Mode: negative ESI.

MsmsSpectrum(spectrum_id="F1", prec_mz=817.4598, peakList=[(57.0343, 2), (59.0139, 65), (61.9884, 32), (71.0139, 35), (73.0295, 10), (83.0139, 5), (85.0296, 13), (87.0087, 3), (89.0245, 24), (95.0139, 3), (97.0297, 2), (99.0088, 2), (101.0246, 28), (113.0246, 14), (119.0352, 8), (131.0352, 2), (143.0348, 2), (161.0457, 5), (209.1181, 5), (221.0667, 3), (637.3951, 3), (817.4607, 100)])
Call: Low-mass fragments fit 119.0352 C4H7O4-, 113.0246 C5H5O3-, 101.0246 C4H5O3-, 89.0245 C3H5O3-, 85.0296 C4H5O2-, 83.0139 C4H3O2-, 73.0295 C3H5O2-, 71.0139 C3H3O2-, 59.0139 C2H3O2-. Often a marker: 113.0246 (hexuronic acid or hexose fragment), 89.0245 (lactate); isomers are possible. Energy setting: 27.5.

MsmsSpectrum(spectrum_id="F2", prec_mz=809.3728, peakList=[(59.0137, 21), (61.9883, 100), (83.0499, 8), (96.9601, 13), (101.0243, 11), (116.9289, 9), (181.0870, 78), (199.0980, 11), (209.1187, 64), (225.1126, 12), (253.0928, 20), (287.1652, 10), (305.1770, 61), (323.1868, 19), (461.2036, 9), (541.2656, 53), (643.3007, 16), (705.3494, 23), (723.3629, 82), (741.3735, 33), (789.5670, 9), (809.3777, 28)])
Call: Low-mass fragments fit 101.0243 C4H5O3-, 59.0137 C2H3O2-. Energy setting: 27.5.

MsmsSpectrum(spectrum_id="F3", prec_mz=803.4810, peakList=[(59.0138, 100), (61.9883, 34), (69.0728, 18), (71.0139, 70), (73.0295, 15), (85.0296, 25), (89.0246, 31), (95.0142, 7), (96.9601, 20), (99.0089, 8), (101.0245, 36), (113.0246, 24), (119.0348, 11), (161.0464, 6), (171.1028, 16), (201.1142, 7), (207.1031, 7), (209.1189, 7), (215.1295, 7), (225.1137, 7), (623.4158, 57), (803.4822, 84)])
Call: Best ion formula, uncertain: C41H71O15-. (p = 0.64). Energy setting: 27.5.
Fragment ions: m/z 803.4822 C41H71O15- (precursor); m/z 623.4158 C35H59O9-; m/z 225.1137 C12H17O4-; m/z 215.1295 C11H19O4-; m/z 209.1189 C12H17O3-; m/z 207.1031 C12H15O3-; m/z 201.1142 C10H17O4-; m/z 171.1028 C9H15O3-; m/z 161.0464 C6H9O5-; m/z 119.0348 C4H7O4-; m/z 113.0246 C5H5O3-; m/z 101.0245 C4H5O3-; m/z 99.0089 C4H3O3-; m/z 95.0142 C5H3O2-; m/z 89.0246 C3H5O3-; m/z 85.0296 C4H5O2-; m/z 73.0295 C3H5O2-; m/z 71.0139 C3H3O2-; m/z 59.0138 C2H3O2-

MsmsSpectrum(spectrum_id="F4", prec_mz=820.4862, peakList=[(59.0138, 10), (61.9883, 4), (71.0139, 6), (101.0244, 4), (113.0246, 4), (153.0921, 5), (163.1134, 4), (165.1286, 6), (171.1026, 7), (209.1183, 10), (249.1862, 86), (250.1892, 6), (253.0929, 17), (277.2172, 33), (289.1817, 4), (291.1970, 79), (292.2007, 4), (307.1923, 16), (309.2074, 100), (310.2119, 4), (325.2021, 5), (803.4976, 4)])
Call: Low-mass fragments fit 165.1286 C11H17O-, 71.0139 C3H3O2-, 59.0138 C2H3O2-. Energy setting: 27.5.

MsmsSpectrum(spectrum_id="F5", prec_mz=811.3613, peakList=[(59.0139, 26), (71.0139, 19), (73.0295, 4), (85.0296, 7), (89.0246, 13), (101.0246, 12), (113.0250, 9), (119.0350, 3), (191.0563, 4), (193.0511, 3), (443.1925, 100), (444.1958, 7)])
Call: Low-mass fragments fit 113.0250 C5H5O3-, 101.0246 C4H5O3-, 89.0246 C3H5O3-, 85.0296 C4H5O2-, 71.0139 C3H3O2-, 59.0139 C2H3O2-. Energy setting: 27.5.

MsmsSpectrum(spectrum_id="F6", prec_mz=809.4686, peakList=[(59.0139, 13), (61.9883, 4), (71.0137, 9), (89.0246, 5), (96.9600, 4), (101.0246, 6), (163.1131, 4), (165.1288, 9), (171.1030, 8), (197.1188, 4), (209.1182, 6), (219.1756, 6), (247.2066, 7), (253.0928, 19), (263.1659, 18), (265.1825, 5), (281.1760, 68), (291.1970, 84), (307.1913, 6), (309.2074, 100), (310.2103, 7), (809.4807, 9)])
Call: Best ion formula, uncertain: C43H69O14-. (p = 0.63). Energy setting: 27.5.
Fragment ions: m/z 309.2074 C18H29O4-; m/z 307.1913 C18H27O4-; m/z 291.1970 C18H27O3-; m/z 281.1760 C16H25O4-; m/z 263.1659 C16H23O3-; m/z 253.0928 C9H17O8-; m/z 247.2066 C17H27O-; m/z 219.1756 C15H23O-; m/z 209.1182 C12H17O3-; m/z 171.1030 C9H15O3-; m/z 165.1288 C11H17O-; m/z 101.0246 C4H5O3-; m/z 89.0246 C3H5O3-; m/z 71.0137 C3H3O2-; m/z 59.0139 C2H3O2-

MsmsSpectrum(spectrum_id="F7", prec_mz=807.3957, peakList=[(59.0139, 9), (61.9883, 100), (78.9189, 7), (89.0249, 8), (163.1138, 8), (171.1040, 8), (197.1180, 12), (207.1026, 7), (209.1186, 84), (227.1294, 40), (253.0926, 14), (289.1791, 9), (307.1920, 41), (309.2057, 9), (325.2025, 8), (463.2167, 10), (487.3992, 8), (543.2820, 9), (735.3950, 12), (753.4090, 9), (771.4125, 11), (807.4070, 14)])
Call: Low-mass fragments fit 89.0249 C3H5O3-, 59.0139 C2H3O2-. Energy setting: 27.5.

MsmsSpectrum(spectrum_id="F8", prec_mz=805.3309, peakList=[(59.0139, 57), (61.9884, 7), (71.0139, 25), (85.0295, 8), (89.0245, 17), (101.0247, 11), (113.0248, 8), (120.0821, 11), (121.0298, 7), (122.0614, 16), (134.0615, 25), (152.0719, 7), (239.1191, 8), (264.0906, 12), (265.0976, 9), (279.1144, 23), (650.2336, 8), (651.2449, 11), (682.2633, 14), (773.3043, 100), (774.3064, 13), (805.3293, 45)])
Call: [M-H]- of C41H50N4O13; a weak lead is C=CC1=C(C)C(Cc2[nH]c(C3c4[nH]c(Cc5[nH]c(C=O)c(C)c5CCOC5OC(CO)C(O)C(O)C5O)c(C)c4C(=O)C3C(=O)OC)c(CCC(=O)O)c2C)NC1=O or something close to it. Class: Tetrapyrroles and derivatives. (p = 0.62). Energy setting: 27.5.
Structure candidates for C41H50N4O13 [M-H]-, most likely first: C=CC1=C(C)C(Cc2[nH]c(C3c4[nH]c(Cc5[nH]c(C=O)c(C)c5CCOC5OC(CO)C(O)C(O)C5O)c(C)c4C(=O)C3C(=O)OC)c(CCC(=O)O)c2C)NC1=O, p=0.62; not listed, p=0.38
Fragment ions: m/z 805.3293 C41H49N4O13- (precursor); m/z 773.3043 C40H45N4O12- (CH4O lost); m/z 682.2633 C34H40N3O12-; m/z 651.2449 C35H39O12-; m/z 650.2336 C33H36N3O11-; m/z 279.1144 C17H15N2O2-; m/z 265.0976 C16H13N2O2-; m/z 264.0906 C16H12N2O2-•; m/z 239.1191 C15H15N2O-; m/z 152.0719 C8H10NO2-; m/z 134.0615 C8H8NO-; m/z 122.0614 C7H8NO-; m/z 121.0298 C7H5O2-; m/z 120.0821 C8H10N-; m/z 113.0248 C5H5O3-; m/z 101.0247 C4H5O3-; m/z 89.0245 C3H5O3-; m/z 85.0295 C4H5O2-; m/z 71.0139 C3H3O2-; m/z 59.0139 C2H3O2-

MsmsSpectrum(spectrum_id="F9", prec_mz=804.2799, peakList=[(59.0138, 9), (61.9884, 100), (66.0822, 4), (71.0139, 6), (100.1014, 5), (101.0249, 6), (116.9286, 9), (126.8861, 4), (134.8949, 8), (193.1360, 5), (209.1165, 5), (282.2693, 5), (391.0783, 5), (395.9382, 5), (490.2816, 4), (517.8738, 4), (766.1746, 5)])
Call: Low-mass fragments fit 101.0249 C4H5O3-, 71.0139 C3H3O2-, 59.0138 C2H3O2-. Energy setting: 27.5.

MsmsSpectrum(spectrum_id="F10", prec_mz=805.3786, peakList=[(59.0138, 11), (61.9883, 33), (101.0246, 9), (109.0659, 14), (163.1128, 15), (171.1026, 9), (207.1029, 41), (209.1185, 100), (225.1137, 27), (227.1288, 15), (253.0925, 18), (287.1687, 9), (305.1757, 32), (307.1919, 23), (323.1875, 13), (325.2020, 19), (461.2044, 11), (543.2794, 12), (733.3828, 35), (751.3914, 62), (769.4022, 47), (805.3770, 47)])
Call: Precursor loses HCl to 769.4022. Low-mass fragments fit 163.1128 C11H15O-, 109.0659 C7H9O-, 101.0246 C4H5O3-, 59.0138 C2H3O2-. Energy setting: 27.5.

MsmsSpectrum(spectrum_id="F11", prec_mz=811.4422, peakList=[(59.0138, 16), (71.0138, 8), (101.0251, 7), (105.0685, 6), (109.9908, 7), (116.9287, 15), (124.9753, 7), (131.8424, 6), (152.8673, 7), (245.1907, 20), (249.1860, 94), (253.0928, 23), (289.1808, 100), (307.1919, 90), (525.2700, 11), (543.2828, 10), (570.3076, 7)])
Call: Low-mass fragments fit 101.0251 C4H5O3-, 71.0138 C3H3O2-, 59.0138 C2H3O2-. Energy setting: 27.5.

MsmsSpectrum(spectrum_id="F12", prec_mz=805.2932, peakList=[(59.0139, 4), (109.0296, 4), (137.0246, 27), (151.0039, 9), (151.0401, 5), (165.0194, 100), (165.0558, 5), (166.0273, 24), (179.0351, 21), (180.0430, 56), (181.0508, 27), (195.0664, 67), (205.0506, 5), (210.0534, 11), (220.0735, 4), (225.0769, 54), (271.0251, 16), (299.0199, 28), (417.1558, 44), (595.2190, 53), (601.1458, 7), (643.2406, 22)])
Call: [M-H]- of C39H50O18; a weak lead is COc1cc(C(O)C(CO)Oc2c(OC)cc(C3OCC4C(c5cc(OC)c(OC6OC(CO)C(O)C(O)C6O)c(OC)c5)OCC34)cc2OC)cc(OC)c1O or something close to it. (p = 0.52). Energy setting: 27.5.
Fragment ions: m/z 643.2406 C33H39O13-; m/z 595.2190 C32H35O11-; m/z 417.1558 C22H25O8-; m/z 225.0769 C11H13O5-; m/z 210.0534 C10H10O5-•; m/z 205.0506 C11H9O4-; m/z 195.0664 C10H11O4-; m/z 181.0508 C9H9O4-; m/z 180.0430 C9H8O4-•; m/z 179.0351 C9H7O4-; m/z 166.0273 C8H6O4-•; m/z 165.0558 C9H9O3-; m/z 165.0194 C8H5O4-; m/z 151.0401 C8H7O3-; m/z 137.0246 C7H5O3-; m/z 109.0296 C6H5O2-; m/z 59.0139 C2H3O2-

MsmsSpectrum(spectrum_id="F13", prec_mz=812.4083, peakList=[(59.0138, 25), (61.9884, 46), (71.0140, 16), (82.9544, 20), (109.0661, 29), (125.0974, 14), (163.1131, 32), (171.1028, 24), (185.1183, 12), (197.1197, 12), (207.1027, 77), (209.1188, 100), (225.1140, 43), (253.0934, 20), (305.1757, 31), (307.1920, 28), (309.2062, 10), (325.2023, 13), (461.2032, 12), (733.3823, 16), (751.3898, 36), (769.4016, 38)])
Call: Precursor loses HNCO to 769.4016. Low-mass fragments fit 171.1028 C9H15O3-, 163.1131 C11H15O-, 125.0974 C8H13O-, 109.0661 C7H9O-, 71.0140 C3H3O2-, 59.0138 C2H3O2-. Energy setting: 27.5.

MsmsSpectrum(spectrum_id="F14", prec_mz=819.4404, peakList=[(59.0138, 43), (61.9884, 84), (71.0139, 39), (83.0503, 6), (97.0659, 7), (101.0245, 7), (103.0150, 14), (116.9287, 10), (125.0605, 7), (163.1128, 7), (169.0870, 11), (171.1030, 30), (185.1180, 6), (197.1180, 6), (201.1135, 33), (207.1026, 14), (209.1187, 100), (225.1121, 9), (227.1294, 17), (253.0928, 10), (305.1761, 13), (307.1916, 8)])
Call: Low-mass fragments fit 171.1030 C9H15O3-, 163.1128 C11H15O-, 101.0245 C4H5O3-, 97.0659 C6H9O-, 83.0503 C5H7O-, 71.0139 C3H3O2-, 59.0138 C2H3O2-. Energy setting: 27.5.

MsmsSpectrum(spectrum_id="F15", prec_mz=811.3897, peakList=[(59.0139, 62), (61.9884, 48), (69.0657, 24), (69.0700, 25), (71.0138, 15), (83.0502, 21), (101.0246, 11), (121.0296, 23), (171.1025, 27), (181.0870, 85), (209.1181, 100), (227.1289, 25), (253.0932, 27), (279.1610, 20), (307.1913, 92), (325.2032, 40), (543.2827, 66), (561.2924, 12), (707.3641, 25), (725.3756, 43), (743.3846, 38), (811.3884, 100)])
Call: Low-mass fragments fit 101.0246 C4H5O3-, 83.0502 C5H7O-, 71.0138 C3H3O2-, 59.0139 C2H3O2-. Energy setting: 27.5.

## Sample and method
Source given for the study: Aconitum carmichaelii
Acquired on: Q Exactive
Project: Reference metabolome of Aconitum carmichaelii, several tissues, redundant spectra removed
